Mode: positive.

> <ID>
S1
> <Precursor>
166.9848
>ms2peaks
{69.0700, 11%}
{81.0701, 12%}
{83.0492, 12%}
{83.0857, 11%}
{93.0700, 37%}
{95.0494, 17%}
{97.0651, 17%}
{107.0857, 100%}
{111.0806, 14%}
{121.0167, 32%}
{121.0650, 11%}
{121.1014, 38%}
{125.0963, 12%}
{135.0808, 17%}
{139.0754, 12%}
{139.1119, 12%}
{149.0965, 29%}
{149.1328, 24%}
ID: Likely inorganic or metal-containing ion. A better scan would help confirm this. (p = 0.78). Retention 18.1 min.

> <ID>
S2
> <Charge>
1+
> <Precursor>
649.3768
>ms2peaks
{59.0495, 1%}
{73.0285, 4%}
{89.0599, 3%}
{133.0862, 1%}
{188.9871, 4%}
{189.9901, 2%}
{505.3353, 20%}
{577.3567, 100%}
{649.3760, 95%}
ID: Ion C30H58NaO13+, likely [M+Na]+ of C30H58O13; structure open. Class: Carboxylic acids and derivatives. (p = 0.84). Retention 18.2 min.
Structure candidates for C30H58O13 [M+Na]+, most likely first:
CCCCCCCCC(=O)OCCOCCOCCOCCOCCOCCOCCOCCOCCOCCC(=O)O (0.12)
something else (0.88)

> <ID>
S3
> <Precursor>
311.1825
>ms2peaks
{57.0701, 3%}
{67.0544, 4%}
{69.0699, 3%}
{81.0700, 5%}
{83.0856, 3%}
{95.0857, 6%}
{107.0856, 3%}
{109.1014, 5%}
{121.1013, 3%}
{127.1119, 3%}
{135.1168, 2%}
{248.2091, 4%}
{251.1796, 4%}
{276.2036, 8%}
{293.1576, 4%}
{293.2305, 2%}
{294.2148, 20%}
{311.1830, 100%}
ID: By mass alone: 135.1168 C10H15+, 121.1013 C9H13+, 109.1014 C8H13+, 107.0856 C8H11+, 95.0857 C7H11+, 83.0856 C6H11+, 81.0700 C6H9+, 69.0699 C5H9+, 67.0544 C5H7+, 57.0701 C4H9+. Retention 18.2 min.

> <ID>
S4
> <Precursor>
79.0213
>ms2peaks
{61.0108, 21%} (C2H5S+)
{62.0186, 5%}
{62.9901, 2%}
{63.9979, 62%}
{79.0212, 100%} (precursor)
ID: C2H6OS, seen as [M+H]+; assigned to Dimethyl sulfoxide, C[S+](C)[O-]. (p = 0.90). Retention 18.2 min.
Structure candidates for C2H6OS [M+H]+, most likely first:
Dimethyl sulfoxide, C[S+](C)[O-] (0.90)
something else (0.10)

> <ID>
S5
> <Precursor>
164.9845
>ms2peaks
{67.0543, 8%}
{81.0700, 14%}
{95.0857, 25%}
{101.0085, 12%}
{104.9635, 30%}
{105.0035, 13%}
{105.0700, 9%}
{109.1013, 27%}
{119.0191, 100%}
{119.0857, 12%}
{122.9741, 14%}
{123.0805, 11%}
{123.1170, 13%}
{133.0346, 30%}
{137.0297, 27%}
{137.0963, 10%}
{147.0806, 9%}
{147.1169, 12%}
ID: Neutral losses: C2H2O to 122.9741, C2H4O2 to 104.9635. Retention 18.2 min.

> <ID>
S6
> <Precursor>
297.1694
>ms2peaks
{57.0701, 59%} (C4H9+)
{62.9820, 39%}
{67.0544, 34%} (C5H7+)
{69.0701, 27%} (C5H9+)
{81.0700, 61%} (C6H9+)
{83.0857, 22%} (C6H11+)
{95.0857, 49%} (C7H11+)
{107.0856, 26%} (C8H11+)
{109.1014, 50%} (C8H13+)
{121.1015, 34%} (C9H13+)
{123.1171, 24%} (C9H15+)
{127.1119, 48%} (C8H15O+)
{128.1154, 35%}
{133.0650, 100%} (C9H9O+)
{135.1170, 38%} (C10H15+)
{262.2249, 30%}
{280.2354, 44%}
{297.1670, 44%} (precursor)
ID: Ion formula probably C14H26NaO5+. This spectrum alone may not be enough to confirm it. (p = 0.50). Retention 18.2 min.

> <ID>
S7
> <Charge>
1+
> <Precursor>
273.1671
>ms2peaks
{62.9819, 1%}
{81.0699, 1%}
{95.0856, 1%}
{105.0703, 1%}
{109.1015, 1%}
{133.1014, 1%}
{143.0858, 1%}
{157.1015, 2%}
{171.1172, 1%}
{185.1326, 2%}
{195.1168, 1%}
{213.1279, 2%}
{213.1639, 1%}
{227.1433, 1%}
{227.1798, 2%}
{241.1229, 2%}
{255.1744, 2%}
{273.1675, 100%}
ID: By mass alone: 171.1172 C13H15+, 157.1015 C12H13+, 143.0858 C11H11+, 133.1014 C10H13+, 109.1015 C8H13+, 105.0703 C8H9+, 95.0856 C7H11+, 81.0699 C6H9+. Retention 18.3 min.

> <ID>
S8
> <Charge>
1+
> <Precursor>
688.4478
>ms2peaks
{57.0338, 2%}
{59.0494, 79%} (C3H7O+)
{73.0285, 6%} (C3H5O2+)
{85.0649, 2%}
{87.0442, 1%}
{89.0599, 3%}
{99.0806, 1%}
{101.0599, 2%}
{103.0755, 17%} (C5H11O2+)
{113.0599, 1%}
{115.0756, 2%}
{117.0548, 10%} (C5H9O3+)
{117.0912, 9%} (C6H13O2+)
{131.0704, 100%} (C6H11O3+)
{133.0861, 2%}
{175.0966, 1%}
{175.1331, 2%}
{189.1123, 2%}
ID: Ion C32H66NO14+, likely [M+NH4]+ of C32H62O14; structure open. Class: Carboxylic acids and derivatives. (p = 0.89). Retention 18.3 min.

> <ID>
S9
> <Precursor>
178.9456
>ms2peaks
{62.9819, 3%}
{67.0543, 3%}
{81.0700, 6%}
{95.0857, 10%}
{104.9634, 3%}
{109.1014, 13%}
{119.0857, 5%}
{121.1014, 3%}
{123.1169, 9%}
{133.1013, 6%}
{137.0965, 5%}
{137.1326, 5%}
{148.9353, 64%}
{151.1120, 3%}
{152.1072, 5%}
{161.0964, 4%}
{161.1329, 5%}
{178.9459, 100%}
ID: Neutral losses: CH2O to 148.9353. Retention 18.3 min.

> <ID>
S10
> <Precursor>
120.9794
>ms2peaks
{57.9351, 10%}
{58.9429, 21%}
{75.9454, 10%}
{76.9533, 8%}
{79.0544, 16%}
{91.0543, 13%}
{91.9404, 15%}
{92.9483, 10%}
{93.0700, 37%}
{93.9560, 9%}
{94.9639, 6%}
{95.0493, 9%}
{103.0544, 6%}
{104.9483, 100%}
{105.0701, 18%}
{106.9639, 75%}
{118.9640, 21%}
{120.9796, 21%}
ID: Likely inorganic or metal-containing ion. (p = 0.80). Retention 18.3 min.

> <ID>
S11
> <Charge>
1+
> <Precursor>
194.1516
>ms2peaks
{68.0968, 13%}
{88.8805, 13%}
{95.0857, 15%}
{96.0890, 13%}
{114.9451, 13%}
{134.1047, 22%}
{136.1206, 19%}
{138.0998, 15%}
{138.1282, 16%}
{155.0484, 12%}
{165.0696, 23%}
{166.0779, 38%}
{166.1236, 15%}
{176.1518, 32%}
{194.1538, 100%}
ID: The ion is C10H21NNaO+. Another ion of the same compound would help confirm this. Retention 18.3 min.

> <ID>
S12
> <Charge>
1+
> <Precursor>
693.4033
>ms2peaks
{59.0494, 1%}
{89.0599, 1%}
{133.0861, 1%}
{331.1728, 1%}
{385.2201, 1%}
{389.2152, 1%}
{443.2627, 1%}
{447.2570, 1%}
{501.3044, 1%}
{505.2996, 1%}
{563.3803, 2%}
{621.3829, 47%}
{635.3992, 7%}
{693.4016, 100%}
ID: Ion formula probably C32H62NaO14+. (p = 0.65). Retention 18.3 min.
Structure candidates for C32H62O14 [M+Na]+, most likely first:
CCCCCCCCC(=O)OCCOCCOCCOCCOCCOCCOCCOCCOCCOCCOCCC(=O)O (0.39)
CCCCCCCCCC(=O)OCCOCCOCCOCCOCCOCCOCCOCCOCCOCCOCC(=O)O (0.04)
something else (0.57)

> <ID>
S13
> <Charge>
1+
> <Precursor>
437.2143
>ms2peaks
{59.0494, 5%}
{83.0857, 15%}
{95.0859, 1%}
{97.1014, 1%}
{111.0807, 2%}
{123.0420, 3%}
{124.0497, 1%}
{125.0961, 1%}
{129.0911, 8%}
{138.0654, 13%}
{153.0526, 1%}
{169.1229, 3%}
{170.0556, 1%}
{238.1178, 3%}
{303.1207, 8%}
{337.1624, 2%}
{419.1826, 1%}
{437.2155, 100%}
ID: By mass alone: 170.0556 C6H8N3O3+, 97.1014 C7H13+, 95.0859 C7H11+, 83.0857 C6H11+, 59.0494 C3H7O+. Retention 18.3 min.

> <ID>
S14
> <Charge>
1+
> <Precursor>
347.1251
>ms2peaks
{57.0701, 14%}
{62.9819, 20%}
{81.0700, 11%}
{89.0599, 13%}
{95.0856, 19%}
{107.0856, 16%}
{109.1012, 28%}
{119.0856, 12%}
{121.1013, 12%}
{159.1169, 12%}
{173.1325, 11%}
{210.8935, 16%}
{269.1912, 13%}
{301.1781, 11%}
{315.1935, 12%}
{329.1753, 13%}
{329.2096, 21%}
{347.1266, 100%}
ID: Ion formula probably C20H20NaO4+. Another ion of the same compound would help confirm this. Retention 18.3 min.

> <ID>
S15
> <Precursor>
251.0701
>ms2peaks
{67.0544, 15%}
{71.0857, 58%}
{81.0700, 30%}
{93.0700, 10%}
{95.0857, 35%}
{99.0806, 78%}
{109.1014, 21%}
{119.0858, 20%}
{135.1170, 20%}
{141.0911, 10%}
{153.1275, 9%}
{167.0858, 87%} (C13H11+)
{179.0858, 26%} (C14H11+)
{195.0807, 100%} (C14H11O+)
{205.0651, 8%} (C15H9O+)
{223.0756, 100%} (C15H11O2+)
{233.0599, 17%} (C16H9O2+)
{233.1903, 10%}
ID: Ion C16H11O3+, likely [M+H]+ of C16H10O3; structure open. (p = 0.88). Retention 18.3 min.

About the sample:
Acquired on: Q Exactive HF
Study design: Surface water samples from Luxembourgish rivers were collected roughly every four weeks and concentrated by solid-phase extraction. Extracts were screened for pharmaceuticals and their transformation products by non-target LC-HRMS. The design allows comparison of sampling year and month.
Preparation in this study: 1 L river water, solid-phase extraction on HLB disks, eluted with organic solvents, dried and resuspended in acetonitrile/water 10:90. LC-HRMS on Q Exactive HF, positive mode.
This injection: material: river surface water; setting: river, Luxembourg monitoring; method: LC-HRMS Q Exactive HF, positive mode; extract: solid-phase extraction (HLB disk), acetonitrile/water 10:90
Dataset: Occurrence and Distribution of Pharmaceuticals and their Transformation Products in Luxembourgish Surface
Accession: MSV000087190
